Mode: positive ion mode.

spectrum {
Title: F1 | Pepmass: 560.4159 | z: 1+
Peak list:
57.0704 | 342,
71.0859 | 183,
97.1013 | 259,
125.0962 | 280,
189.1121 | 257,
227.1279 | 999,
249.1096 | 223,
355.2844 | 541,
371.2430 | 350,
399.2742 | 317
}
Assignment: Best ion formula, uncertain: C30H58NO8+. It comes off at 425 s.
Peak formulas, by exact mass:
- 399.2742: C22H39O6+
- 371.2430: C20H35O6+
- 355.2844: C21H39O4+
- 227.1279: C12H19O4+
- 189.1121: C9H17O4+
- 125.0962: C8H13O+
- 97.1013: C7H13+
- 71.0859: C5H11+
- 57.0704: C4H9+

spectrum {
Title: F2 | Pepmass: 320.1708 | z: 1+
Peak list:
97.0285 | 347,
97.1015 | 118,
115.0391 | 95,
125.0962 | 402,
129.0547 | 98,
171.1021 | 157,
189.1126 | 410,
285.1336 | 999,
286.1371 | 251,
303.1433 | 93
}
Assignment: Best ion formula, uncertain: C14H26NO7+. This spectrum alone may not be enough to confirm it. Estimated probability 0.71. It comes off at 187 s.
Peak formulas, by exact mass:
- 303.1433: C14H23O7+ loss of NH3
- 285.1336: C14H21O6+ loss of H2O + NH3
- 189.1126: C9H17O4+
- 171.1021: C9H15O3+
- 129.0547: C6H9O3+
- 125.0962: C8H13O+
- 115.0391: C5H7O3+
- 97.1015: C7H13+
- 97.0285: C5H5O2+

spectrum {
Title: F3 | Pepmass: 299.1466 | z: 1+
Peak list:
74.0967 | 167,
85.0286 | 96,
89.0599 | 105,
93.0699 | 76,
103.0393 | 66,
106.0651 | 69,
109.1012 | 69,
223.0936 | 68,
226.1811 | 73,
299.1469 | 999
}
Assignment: Ion formula C13H24NaO6+; adduct and structure open. Another ion of the same compound would help confirm this. It comes off at 199 s.

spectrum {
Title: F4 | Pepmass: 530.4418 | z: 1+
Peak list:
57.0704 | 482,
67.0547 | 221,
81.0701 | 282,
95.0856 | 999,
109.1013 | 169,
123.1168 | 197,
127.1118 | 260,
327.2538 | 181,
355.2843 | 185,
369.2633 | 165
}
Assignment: Best ion formula, uncertain: C30H60NO6+. Estimated probability 0.83. It comes off at 435 s.
Peak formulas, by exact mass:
- 355.2843: C21H39O4+
- 327.2538: C19H35O4+
- 127.1118: C8H15O+
- 123.1168: C9H15+
- 109.1013: C8H13+
- 95.0856: C7H11+
- 81.0701: C6H9+
- 67.0547: C5H7+
- 57.0704: C4H9+

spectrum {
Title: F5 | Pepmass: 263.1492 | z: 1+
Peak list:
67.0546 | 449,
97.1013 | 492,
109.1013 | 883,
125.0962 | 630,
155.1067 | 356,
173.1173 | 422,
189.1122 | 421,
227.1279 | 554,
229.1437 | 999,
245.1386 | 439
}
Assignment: Ion C12H23O6+, likely [M+H]+ of C12H22O6; structure open. Estimated probability 0.97. It comes off at 170 s.
Peak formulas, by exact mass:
- 245.1386: C12H21O5+ loss of H2O
- 227.1279: C12H19O4+ loss of 2 H2O
- 189.1122: C9H17O4+ loss of C3H6O2
- 173.1173: C9H17O3+ loss of C3H6O3
- 155.1067: C9H15O2+
- 125.0962: C8H13O+
- 109.1013: C8H13+
- 97.1013: C7H13+
- 67.0546: C5H7+

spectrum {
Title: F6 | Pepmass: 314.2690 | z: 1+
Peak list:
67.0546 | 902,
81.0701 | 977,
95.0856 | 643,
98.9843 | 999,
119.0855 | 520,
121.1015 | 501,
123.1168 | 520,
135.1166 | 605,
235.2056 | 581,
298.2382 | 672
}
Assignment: Best ion formula, uncertain: C18H36NO3+. Estimated probability 0.80. It comes off at 304 s.
Peak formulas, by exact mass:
- 298.2382: C17H32NO3+ loss of CH4
- 235.2056: C16H27O+ loss of C2H9NO2
- 135.1166: C10H15+
- 123.1168: C9H15+
- 121.1015: C9H13+
- 119.0855: C9H11+
- 95.0856: C7H11+
- 81.0701: C6H9+
- 67.0546: C5H7+

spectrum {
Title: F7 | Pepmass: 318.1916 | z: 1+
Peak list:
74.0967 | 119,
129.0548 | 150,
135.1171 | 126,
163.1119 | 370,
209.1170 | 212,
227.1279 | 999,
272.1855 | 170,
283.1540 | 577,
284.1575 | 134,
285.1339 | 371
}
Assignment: Best ion formula, uncertain: C15H28NO6+. Estimated probability 0.83. It comes off at 188 s.
Peak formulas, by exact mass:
- 283.1540: C15H23O5+ loss of H2O + NH3
- 272.1855: C14H26NO4+ loss of CH2O2
- 227.1279: C12H19O4+ loss of C3H9NO2
- 209.1170: C12H17O3+
- 163.1119: C11H15O+
- 135.1171: C10H15+
- 129.0548: C6H9O3+
- 74.0967: C4H12N+

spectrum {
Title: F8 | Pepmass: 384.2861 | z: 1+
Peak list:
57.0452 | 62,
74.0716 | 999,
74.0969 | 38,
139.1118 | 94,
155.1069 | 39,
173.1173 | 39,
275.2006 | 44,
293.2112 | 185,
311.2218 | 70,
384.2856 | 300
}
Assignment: Best ion formula, uncertain: C20H38N3O4+. Estimated probability 0.76. It comes off at 212 s.
Peak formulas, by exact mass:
- 384.2856: C20H38N3O4+ precursor
- 311.2218: C18H31O4+ loss of C2H7N3
- 293.2112: C18H29O3+ loss of C2H9N3O
- 275.2006: C18H27O2+
- 139.1118: C9H15O+
- 57.0452: C2H5N2+

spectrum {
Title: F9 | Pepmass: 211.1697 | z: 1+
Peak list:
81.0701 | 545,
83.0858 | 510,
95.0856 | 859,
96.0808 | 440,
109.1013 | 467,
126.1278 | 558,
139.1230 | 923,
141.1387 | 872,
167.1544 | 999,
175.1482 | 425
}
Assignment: Losses from the precursor: 2 H2O to 175.1482. By mass alone: 167.1544 C10H19N2+, 141.1387 C8H17N2+, 139.1230 C8H15N2+, 109.1013 C8H13+, 95.0856 C7H11+, 83.0858 C6H11+, 81.0701 C6H9+. It comes off at 239 s.

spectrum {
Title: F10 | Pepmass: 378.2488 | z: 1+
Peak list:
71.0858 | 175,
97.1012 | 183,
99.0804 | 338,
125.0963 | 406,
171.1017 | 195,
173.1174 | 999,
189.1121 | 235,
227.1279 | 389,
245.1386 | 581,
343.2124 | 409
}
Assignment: Best ion formula, uncertain: C18H36NO7+. It comes off at 258 s.
Peak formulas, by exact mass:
- 343.2124: C18H31O6+ loss of H2O + NH3
- 245.1386: C12H21O5+
- 189.1121: C9H17O4+
- 173.1174: C9H17O3+
- 171.1017: C9H15O3+
- 125.0963: C8H13O+
- 99.0804: C6H11O+
- 97.1012: C7H13+
- 71.0858: C5H11+

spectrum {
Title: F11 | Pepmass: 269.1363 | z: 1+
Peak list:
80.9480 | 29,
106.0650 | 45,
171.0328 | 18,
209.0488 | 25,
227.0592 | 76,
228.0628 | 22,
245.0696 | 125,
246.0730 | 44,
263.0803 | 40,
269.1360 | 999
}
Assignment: By mass alone: 106.0650 C7H8N+. It comes off at 171 s.

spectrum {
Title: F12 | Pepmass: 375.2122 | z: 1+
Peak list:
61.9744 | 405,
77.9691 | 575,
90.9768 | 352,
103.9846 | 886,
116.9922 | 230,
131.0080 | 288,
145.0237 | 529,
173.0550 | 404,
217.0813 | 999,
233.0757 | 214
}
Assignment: Unknown. It comes off at 371 s.

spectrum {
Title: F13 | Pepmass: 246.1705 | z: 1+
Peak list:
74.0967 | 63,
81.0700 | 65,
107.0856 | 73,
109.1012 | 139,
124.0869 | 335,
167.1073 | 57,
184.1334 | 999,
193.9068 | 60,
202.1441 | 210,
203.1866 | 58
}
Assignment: Best ion formula, uncertain: C12H24NO4+. Estimated probability 0.58. It comes off at 151 s.
Peak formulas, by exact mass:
- 202.1441: C10H20NO3+ loss of C2H4O
- 184.1334: C10H18NO2+ loss of C2H6O2
- 167.1073: C10H15O2+ loss of C2H9NO2
- 109.1012: C8H13+
- 107.0856: C8H11+
- 81.0700: C6H9+
- 74.0967: C4H12N+

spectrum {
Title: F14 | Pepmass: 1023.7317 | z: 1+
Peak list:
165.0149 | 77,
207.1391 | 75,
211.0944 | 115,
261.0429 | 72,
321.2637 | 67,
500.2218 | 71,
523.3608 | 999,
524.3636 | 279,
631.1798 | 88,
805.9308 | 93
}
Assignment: Best ion formula, uncertain: C56H104NaO14+. Much of the strong signal is not assigned to this ion. It comes off at 414 s.

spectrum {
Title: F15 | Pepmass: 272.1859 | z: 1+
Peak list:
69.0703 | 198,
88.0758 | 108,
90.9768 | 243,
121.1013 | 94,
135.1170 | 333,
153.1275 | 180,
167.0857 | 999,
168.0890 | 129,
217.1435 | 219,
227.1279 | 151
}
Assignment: Ion formula C14H26NO4+; adduct and structure open. This scan alone may not settle the call. Much of the strong signal is not assigned to this ion. It comes off at 201 s.

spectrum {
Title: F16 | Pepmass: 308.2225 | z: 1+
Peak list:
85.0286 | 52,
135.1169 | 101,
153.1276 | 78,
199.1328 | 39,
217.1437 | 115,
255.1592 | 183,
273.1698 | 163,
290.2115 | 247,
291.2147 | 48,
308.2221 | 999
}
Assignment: Ion C18H30NO3+, likely [M+H]+ of C18H29NO3; structure open. It comes off at 198 s.

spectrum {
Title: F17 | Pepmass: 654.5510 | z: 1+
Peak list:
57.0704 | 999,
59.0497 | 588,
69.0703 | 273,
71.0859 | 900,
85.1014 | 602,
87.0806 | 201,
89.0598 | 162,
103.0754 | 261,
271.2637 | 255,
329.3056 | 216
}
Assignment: Tentatively CCCCCCCCCCCCCCOCC(C)OCC(C)OCC(C)OCC(C)OCC(C)OCCOCCOCCO or a related isomer (C35H72O9, [M+NH4]+). Estimated probability 0.51. It comes off at 445 s.
Peak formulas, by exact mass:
- 329.3056: C20H41O3+
- 271.2637: C17H35O2+
- 103.0754: C5H11O2+
- 87.0806: C5H11O+
- 85.1014: C6H13+
- 71.0859: C5H11+
- 69.0703: C5H9+
- 59.0497: C3H7O+
- 57.0704: C4H9+
Possible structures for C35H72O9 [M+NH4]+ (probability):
- 33% CCCCCCCCCCCCCCOCC(C)OCC(C)OCC(C)OCC(C)OCC(C)OCCOCCOCCO
- 10% CCCCCCCCCCCCCCCOCC(C)OCC(C)OCC(C)OCC(C)OCCOCCOCCOCCO
- 7% CCCCCCCCCCCCCOCC(C)OCC(C)OCC(C)OCC(C)OCC(C)OCC(C)OCCOCCO
- 50% other

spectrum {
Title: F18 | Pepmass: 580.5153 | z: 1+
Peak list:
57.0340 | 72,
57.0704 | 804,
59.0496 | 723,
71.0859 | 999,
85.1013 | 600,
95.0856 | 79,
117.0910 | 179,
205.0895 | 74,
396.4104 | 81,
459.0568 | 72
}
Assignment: Ion C32H70NO7+, likely [M+NH4]+ of C32H66O7; structure open. Likely class: Organooxygen compounds. Estimated probability 0.89. It comes off at 470 s.
Peak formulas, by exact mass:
- 117.0910: C6H13O2+
- 95.0856: C7H11+
- 85.1013: C6H13+
- 71.0859: C5H11+
- 59.0496: C3H7O+
- 57.0704: C4H9+
- 57.0340: C3H5O+
Possible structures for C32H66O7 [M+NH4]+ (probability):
- 20% CCCCCCCCCCCCCCOCC(C)OCC(C)OCC(C)OCC(C)OCC(C)OCC(C)O (in silico)
- 80% other

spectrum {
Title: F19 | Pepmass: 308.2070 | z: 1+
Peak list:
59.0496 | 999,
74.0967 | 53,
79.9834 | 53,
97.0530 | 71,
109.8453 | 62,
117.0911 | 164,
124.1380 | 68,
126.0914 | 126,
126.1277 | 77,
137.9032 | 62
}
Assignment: Best ion formula, uncertain: C14H30NO6+. Estimated probability 0.87. It comes off at 168 s.
Peak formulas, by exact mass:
- 126.1277: C8H16N+
- 126.0914: C7H12NO+
- 117.0911: C6H13O2+
- 74.0967: C4H12N+
- 59.0496: C3H7O+

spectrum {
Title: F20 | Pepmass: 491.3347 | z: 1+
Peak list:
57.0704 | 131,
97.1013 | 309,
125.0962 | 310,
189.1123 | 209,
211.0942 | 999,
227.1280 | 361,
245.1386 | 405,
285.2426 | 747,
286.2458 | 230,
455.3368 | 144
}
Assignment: Ion C27H48NaO6+, likely [M+Na]+ of C27H48O6; structure open. Another ion of the same compound would help confirm this. Estimated probability 0.86. It comes off at 379 s.
Peak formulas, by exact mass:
- 455.3368: C26H47O6+ loss of CHNa
- 285.2426: C17H33O3+
- 245.1386: C12H21O5+
- 227.1280: C12H19O4+
- 211.0942: C9H16NaO4+
- 189.1123: C9H17O4+
- 125.0962: C8H13O+
- 97.1013: C7H13+
- 57.0704: C4H9+

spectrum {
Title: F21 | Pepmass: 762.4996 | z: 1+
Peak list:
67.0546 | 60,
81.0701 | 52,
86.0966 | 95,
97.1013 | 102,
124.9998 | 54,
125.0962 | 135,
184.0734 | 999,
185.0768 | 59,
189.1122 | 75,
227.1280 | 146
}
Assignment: By mass alone: 125.0962 C8H13O+, 97.1013 C7H13+, 86.0966 C5H12N+, 81.0701 C6H9+, 67.0546 C5H7+. It comes off at 405 s.

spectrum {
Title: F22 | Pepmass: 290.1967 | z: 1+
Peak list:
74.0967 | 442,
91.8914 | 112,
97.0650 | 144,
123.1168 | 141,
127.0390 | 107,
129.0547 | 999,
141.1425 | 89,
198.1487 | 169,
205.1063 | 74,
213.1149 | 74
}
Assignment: Best ion formula, uncertain: C14H28NO5+. This scan alone may not settle the call. Estimated probability 0.85. It comes off at 185 s.
Peak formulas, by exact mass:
- 205.1063: C9H17O5+ loss of C5H11N
- 198.1487: C11H20NO2+ loss of C3H8O3
- 129.0547: C6H9O3+
- 127.0390: C6H7O3+
- 123.1168: C9H15+
- 97.0650: C6H9O+
- 74.0967: C4H12N+

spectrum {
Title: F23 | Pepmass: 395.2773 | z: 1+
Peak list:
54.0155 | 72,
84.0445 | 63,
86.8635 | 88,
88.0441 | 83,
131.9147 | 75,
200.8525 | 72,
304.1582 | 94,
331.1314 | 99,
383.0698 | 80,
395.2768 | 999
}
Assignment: Ion formula C21H40NaO5+; adduct and structure open. Another ion of the same compound would help confirm this. It comes off at 297 s.

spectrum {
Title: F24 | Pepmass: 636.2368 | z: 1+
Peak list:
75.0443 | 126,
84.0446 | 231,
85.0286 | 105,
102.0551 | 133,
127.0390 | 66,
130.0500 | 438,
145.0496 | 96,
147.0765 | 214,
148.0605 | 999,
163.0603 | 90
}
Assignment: Tentative formulas, best first: C24H38N5O15+ (score 0.11, explains 94%). By mass alone: 163.0603 C6H11O5+, 148.0605 C5H10NO4+, 147.0765 C5H11N2O3+, 145.0496 C6H9O4+, 130.0500 C5H8NO3+, 127.0390 C6H7O3+, 102.0551 C4H8NO2+, 85.0286 C4H5O2+, 84.0446 C4H6NO+, 75.0443 C3H7O2+. Possible markers: 84.0446 (glutamate or glutamine fragment). It comes off at 20 s.

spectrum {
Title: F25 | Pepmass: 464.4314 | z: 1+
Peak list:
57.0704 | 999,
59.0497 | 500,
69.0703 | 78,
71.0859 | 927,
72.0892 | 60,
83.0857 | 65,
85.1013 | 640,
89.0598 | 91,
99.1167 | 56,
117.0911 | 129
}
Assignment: Ion C26H58NO5+, likely [M+NH4]+ of C26H54O5; structure open. Likely class: Organooxygen compounds. Estimated probability 0.82. It comes off at 450 s.
Peak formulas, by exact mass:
- 117.0911: C6H13O2+
- 99.1167: C7H15+
- 85.1013: C6H13+
- 83.0857: C6H11+
- 71.0859: C5H11+
- 69.0703: C5H9+
- 59.0497: C3H7O+
- 57.0704: C4H9+
Possible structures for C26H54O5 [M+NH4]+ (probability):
- 15% CCCCCCCCCCCCCCOCC(C)OCC(C)OCC(C)OCC(C)O (in silico)
- 85% other

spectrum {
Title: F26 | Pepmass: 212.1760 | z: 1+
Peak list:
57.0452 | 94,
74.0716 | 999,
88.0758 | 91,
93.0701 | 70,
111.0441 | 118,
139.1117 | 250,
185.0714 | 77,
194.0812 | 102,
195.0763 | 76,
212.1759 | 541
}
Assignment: Best ion formula, uncertain: C11H22N3O+. Another ion of the same compound would help confirm this. Estimated probability 0.82. It comes off at 151 s.
Peak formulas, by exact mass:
- 212.1759: C11H22N3O+ precursor
- 139.1117: C9H15O+ loss of C2H7N3
- 93.0701: C7H9+
- 88.0758: C4H10NO+
- 57.0452: C2H5N2+

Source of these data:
Sample origin: Homo sapiens
Acquired on: Q Exactive
Material: human milk
